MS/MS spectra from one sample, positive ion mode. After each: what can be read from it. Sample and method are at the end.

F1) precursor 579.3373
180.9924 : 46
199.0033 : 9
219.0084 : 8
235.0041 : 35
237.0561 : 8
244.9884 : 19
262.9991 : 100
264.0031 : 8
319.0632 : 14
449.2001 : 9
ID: Ion formula probably C28H52O10P+. A better scan would help confirm this. RT = 494 s

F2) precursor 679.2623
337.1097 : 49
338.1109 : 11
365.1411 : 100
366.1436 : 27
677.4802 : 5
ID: Formula candidates: C33H43O15+, score 0.33. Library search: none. RT = 494 s

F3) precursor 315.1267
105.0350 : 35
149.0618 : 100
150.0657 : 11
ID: Ion formula probably C18H19O5+. Some main peaks are unassigned, so the spectrum may be mixed. RT = 497 s

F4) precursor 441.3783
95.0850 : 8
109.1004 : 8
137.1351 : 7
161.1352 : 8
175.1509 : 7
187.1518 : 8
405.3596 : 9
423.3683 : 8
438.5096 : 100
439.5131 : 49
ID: Composition C30H49O2+; not identified further. A better scan would help confirm this. Some main peaks are unassigned, so the spectrum may be mixed. RT = 505 s

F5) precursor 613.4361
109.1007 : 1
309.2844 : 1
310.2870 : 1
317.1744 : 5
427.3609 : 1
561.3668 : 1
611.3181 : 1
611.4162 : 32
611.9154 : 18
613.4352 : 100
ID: Composition C32H62NaO9+; not identified further. This ion alone may not settle the call. RT = 513 s

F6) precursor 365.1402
95.0868 : 17 C7H11+
107.0858 : 8 C8H11+
109.1022 : 8 C8H13+
131.0855 : 12 C10H11+
133.1009 : 13 C10H13+
145.1031 : 30 C11H13+
147.1187 : 11 C11H15+
159.1186 : 26 C12H15+
243.1018 : 7 C15H15O3+ (loss of C7H6O2)
365.1407 : 100 C22H21O5+ (precursor)
ID: Ion formula probably C22H21O5+. Confidence 0.64. RT = 524 s

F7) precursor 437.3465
95.0864 : 2 C7H11+
133.1022 : 2 C10H13+
135.1192 : 2
137.1343 : 2 C10H17+
149.0974 : 2 C10H13O+
173.1349 : 2
287.2394 : 4 C20H31O+ (loss of C10H14O)
419.3379 : 4
423.3672 : 2
437.3459 : 100 C30H45O2+ (precursor)
ID: Composition C30H45O2+; not identified further. Likely class: Prenol lipids. A better scan would help confirm this. Confidence 0.98. RT = 535 s.
Ranked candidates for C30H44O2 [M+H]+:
- CC1CCC2(C)CCC3(C)C(=CC(=O)C4C5(C)C=CC(=O)C(C)(C)C5CCC43C)C2C1C (in silico) 0.05
- CC1(C)CCC2(C)CCC3(C)C(=CC(=O)C4C5(C)C=CC(=O)C(C)(C)C5CCC43C)C2C1 (in silico) 0.05
- not listed 0.90

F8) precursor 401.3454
81.0719 : 12
95.0874 : 19 C7H11+
135.1186 : 14 C10H15+
157.1053 : 11
175.1134 : 23 C12H15O+
291.2693 : 13 C20H35O+ (loss of C7H10O)
365.3176 : 12 C27H41+ (loss of 2 H2O)
383.3339 : 29 C27H43O+ (loss of H2O)
399.3118 : 66
401.3453 : 100 C27H45O2+ (precursor)
ID: Composition C27H45O2+; not identified further. A better scan would help confirm this. Confidence 0.98. RT = 538 s

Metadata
Organism or sample type: Homo sapiens
MS platform: maXis
Preparation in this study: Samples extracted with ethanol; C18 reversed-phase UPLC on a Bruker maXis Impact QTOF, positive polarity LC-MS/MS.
Clinical group: healthy late preterm infant
Material: oral cavity swab
Method: C18 RP-UPLC maXis Impact positive mode
